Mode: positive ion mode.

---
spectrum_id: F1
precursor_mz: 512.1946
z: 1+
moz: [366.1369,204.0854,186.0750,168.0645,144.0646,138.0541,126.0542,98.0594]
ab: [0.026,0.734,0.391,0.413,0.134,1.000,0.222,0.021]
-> Tentatively globo-H, CC(=O)NC1C(O)OC(CO)C(O)C1OC1OC(CO)C(O)C(O)C1OC1OC(C)C(O)C(O)C1O or a related isomer (C20H35NO15, [M+H-H2O]+). (p = 0.52). Retention 33.6 min.
Chance of each structure for C20H35NO15 [M+H-H2O]+: globo-H, CC(=O)NC1C(O)OC(CO)C(O)C1OC1OC(CO)C(O)C(O)C1OC1OC(C)C(O)C(O)C1O: 0.27; Glycan Le-X Trisaccharide, CC(=O)NC1C(O)OC(CO)C(OC2OC(CO)C(O)C(O)C2O)C1OC1OC(C)C(O)C(O)C1O: 0.08; Glycan Le-A Trisaccharide, CC(=O)NC1C(O)OC(CO)C(OC2OC(C)C(O)C(O)C2O)C1OC1OC(CO)C(O)C(O)C1O: 0.06; none of these: 0.59
Peak formulas, by exact mass: 126.0542: C6H8NO2+; 138.0541: C7H8NO2+; 144.0646: C6H10NO3+; 168.0645: C8H10NO3+; 186.0750: C8H12NO4+; 204.0854: C8H14NO5+

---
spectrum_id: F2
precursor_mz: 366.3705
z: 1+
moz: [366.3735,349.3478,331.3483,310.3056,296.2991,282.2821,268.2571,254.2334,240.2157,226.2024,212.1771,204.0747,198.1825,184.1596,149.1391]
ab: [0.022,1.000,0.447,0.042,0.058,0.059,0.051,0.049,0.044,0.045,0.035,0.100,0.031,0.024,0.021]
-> Tentative composition C24H48NO+. Retention 33.7 min.

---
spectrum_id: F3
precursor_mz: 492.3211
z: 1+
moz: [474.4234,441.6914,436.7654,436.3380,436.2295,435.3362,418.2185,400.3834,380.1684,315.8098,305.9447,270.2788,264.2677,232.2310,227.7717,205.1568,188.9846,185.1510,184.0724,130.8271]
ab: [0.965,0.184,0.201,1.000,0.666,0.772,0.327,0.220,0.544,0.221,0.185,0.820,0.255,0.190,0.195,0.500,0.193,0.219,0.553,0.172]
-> Tentative composition C28H47NO4P+. This ion alone may not settle the call. Retention 34.9 min.

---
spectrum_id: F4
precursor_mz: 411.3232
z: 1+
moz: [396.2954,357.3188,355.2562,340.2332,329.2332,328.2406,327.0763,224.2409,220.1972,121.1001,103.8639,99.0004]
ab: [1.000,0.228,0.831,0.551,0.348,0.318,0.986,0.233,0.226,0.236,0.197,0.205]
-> Tentative composition C28H43O2+. A better scan would help confirm this. Retention 35.3 min.

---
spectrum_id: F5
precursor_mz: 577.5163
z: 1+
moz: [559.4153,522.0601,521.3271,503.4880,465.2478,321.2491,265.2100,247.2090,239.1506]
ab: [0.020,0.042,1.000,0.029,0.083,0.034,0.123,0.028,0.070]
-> Tentative composition C37H69O4+. A better scan would help confirm this. Some main peaks are unassigned, so the spectrum may be mixed. Retention 35.5 min.

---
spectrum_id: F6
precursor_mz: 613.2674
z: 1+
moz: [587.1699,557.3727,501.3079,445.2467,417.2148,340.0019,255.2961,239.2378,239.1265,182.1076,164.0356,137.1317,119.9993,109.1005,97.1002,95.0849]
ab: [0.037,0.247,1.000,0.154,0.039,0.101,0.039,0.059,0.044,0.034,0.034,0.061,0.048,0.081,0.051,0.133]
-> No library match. No formula scored well. Fragments with one fitting formula: 137.1317 C10H17+, 109.1005 C8H13+, 97.1002 C7H13+, 95.0849 C7H11+. Retention 35.9 min.

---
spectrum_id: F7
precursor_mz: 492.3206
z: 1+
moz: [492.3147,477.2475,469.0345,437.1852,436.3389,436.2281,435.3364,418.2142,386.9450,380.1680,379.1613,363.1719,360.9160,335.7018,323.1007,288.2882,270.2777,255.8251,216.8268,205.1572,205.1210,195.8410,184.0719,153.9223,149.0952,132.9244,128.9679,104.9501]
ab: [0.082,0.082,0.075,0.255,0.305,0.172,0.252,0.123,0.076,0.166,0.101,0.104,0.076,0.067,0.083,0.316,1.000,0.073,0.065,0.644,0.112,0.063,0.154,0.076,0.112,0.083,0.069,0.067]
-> Tentative composition C28H47NO4P+. This ion alone may not settle the call. (p = 0.69). Retention 36.0 min.
Peak formulas, by exact mass: 149.0952: C10H13O+; 184.0719: C5H15NO4P+; 205.1572: C14H21O+; 270.2777: C17H36NO+

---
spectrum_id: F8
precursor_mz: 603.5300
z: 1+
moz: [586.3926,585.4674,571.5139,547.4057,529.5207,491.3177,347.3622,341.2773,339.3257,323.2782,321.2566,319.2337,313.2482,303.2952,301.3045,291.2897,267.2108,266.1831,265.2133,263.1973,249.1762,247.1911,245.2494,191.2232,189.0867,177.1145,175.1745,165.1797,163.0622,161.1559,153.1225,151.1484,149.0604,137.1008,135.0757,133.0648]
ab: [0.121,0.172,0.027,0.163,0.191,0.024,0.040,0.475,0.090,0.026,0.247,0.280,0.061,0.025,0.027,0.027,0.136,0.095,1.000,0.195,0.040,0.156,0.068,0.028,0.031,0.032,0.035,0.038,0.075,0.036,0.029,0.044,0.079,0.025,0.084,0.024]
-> The ion is C39H71O4+. A better scan would help confirm this. Retention 36.1 min.

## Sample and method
Sample origin: Homo sapiens
MS platform: LTQ Orbitrap Velos
Preparation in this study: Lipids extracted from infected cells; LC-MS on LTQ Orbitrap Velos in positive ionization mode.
This injection: treatment: mock infection; material: cells; time: 36 h post-infection; dose: MOI 5; strain: 2B4; method: lipidomics, positive ionization, LTQ Orbitrap Velos
Study: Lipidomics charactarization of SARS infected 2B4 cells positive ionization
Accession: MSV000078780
